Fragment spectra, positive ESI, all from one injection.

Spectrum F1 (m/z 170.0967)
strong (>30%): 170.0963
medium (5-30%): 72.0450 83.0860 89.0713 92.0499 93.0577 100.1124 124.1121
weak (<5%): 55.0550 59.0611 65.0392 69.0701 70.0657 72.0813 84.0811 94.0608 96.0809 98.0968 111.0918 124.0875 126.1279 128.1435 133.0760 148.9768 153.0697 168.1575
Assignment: Composition C12H12N+; not identified further. Observed at 304 s.

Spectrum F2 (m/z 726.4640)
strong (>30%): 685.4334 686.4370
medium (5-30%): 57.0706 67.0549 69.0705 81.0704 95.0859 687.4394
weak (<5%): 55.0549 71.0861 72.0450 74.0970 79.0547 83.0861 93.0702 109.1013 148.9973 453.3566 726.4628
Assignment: Fragments with one fitting formula: 95.0859 C7H11+, 81.0704 C6H9+, 69.0705 C5H9+, 67.0549 C5H7+, 57.0706 C4H9+. Observed at 301 s.

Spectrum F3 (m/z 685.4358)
strong (>30%): 685.4341 [precursor]
medium (5-30%): 57.0705 [C4H9+ (piece *C(C)(C)C)] 67.0549 [C5H7+] 71.0860 [C5H11+] 74.0970 81.0703 [C6H9+] 95.0857 [C7H11+] 109.1013 [C8H13+] 411.3107 425.3275 683.5621
weak (<5%): 55.0550 [C4H7+] 64.0481 64.9415 69.0454 69.0705 [C5H9+] 71.0497 [C4H7O+] 79.0550 [C6H7+] 83.0859 [C6H11+] 85.1017 [C6H13+] 93.0702 [C7H9+] 97.1017 [C7H13+] 111.1170 [C8H15+] 123.1169 [C9H15+] 138.1732 219.2374 254.9635 309.2782 317.2072 412.3130 439.3429 537.4910 538.4919
Assignment: [M+Na]+ of C42H63O4P, probably Tris(2,4-di-tert-butylphenyl)phosphate, CC(C)(C)c1ccc(OP(=O)(Oc2ccc(C(C)(C)C)cc2C(C)(C)C)Oc2ccc(C(C)(C)C)cc2C(C)(C)C)c(C(C)(C)C)c1. This ion alone may not settle the call. Observed at 299 s.

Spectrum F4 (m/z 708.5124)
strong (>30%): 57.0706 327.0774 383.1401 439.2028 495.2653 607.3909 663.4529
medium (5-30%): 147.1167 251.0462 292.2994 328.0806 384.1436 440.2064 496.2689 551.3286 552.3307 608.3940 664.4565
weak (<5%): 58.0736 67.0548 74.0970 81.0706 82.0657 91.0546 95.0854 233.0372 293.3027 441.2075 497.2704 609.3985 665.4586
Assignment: Fragments with one fitting formula: 147.1167 C11H15+, 57.0706 C4H9+. Observed at 300 s.

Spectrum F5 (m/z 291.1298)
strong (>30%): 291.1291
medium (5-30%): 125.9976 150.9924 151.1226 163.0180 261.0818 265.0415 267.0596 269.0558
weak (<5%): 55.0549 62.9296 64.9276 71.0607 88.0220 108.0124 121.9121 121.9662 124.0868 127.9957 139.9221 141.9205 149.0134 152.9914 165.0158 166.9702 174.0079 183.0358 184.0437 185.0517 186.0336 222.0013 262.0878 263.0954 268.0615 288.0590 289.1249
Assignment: Composition C20H20P+; not identified further. Observed at 303 s.

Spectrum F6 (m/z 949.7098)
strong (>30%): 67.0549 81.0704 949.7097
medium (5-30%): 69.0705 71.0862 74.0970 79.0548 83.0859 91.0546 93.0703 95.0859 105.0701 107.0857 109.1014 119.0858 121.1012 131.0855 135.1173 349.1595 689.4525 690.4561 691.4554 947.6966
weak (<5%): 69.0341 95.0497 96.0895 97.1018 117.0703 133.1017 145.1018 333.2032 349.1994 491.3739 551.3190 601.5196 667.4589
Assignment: Fragments with one fitting formula: 145.1018 C11H13+, 135.1173 C10H15+, 133.1017 C10H13+, 131.0855 C10H11+, 121.1012 C9H13+, 119.0858 C9H11+, 117.0703 C9H9+, 109.1014 C8H13+, 107.0857 C8H11+, 105.0701 C8H9+, 97.1018 C7H13+, 95.0859 C7H11+, 95.0497 C6H7O+, 93.0703 C7H9+, 91.0546 C7H7+, 83.0859 C6H11+, 81.0704 C6H9+, 79.0548 C6H7+, 74.0970 C4H12N+, 71.0862 C5H11+, 69.0705 C5H9+, 69.0341 C4H5O+, 67.0549 C5H7+. Possible markers: 91.0546 (benzyl or tropylium). Observed at 301 s.

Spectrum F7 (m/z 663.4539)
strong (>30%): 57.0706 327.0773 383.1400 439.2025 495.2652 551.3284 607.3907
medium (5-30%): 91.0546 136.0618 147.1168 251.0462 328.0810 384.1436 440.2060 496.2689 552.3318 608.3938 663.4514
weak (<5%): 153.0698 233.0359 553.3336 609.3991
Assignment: Mass differences fit C4H8 to 607.3907. Fragments with one fitting formula: 147.1168 C11H15+, 91.0546 C7H7+, 57.0706 C4H9+. Observed at 300 s.

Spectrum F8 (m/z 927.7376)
strong (>30%): 927.7247
medium (5-30%): 67.0548 [C5H7+] 69.0704 [C5H9+] 71.0861 [C5H11+] 79.0548 [C6H7+] 81.0703 [C6H9+] 83.0860 [C6H11+] 91.0545 [C7H7+] 93.0703 [C7H9+] 95.0859 [C7H11+] 97.1014 [C7H13+] 107.0856 [C8H11+] 109.1013 [C8H13+] 353.2294 [C18H34NaO5+] 925.7115
weak (<5%): 74.0972 85.1019 [C6H13+] 95.0497 [C6H7O+] 96.0890 105.0699 [C8H9+] 119.0860 [C9H11+] 121.1016 [C9H13+] 123.1172 [C9H15+] 131.0859 [C10H11+] 133.1019 [C10H13+] 135.1169 [C10H15+] 286.9893 293.2126 [C18H29O3+] 335.2165 349.2008 351.2161 352.2190 354.2334 645.4725 670.4805 671.4861
Assignment: Tentative composition C59H100NaO6+. Observed at 302 s.

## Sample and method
MS platform: Q Exactive Plus
Preparation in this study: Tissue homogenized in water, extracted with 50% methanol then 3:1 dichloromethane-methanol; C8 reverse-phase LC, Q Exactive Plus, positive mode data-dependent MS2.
Sample: method: C8 reverse phase, positive mode ddMS2, Q Exactive Plus; run type: standard
Data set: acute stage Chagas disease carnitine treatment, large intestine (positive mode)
